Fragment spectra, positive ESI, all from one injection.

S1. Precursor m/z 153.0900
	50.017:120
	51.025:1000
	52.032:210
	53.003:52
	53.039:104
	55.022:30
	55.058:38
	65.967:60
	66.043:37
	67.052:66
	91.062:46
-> The ion is C9H13O2+. This scan alone may not settle the call. Some main peaks are unassigned, so the spectrum may be mixed. It comes off at 1.3 min.

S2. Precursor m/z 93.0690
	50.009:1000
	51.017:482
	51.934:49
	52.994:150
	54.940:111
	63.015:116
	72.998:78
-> Tentative composition C7H9+. This scan alone may not settle the call. Some main peaks are unassigned, so the spectrum may be mixed. It comes off at 1.5 min.

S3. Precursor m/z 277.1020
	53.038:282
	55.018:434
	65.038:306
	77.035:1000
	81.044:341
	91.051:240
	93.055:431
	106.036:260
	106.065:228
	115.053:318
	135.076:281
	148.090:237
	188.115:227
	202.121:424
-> Small ions: 106.065 C7H8N+, 55.018 C3H3O+. Tentative formulas, best first: C10H17N2O7+ 0.43. It comes off at 1.5 min.

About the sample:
Source: Antarctic bacteria
Instrument: Agilent QTOF
This injection: medium: CGA
Title: Genomic and metabolomic analysis of Antarctic bacteria revealed culture and elicitation conditions for the production of antimicrobial compounds
Keywords: Metabolome, Antarctic, Bacteria
Accession: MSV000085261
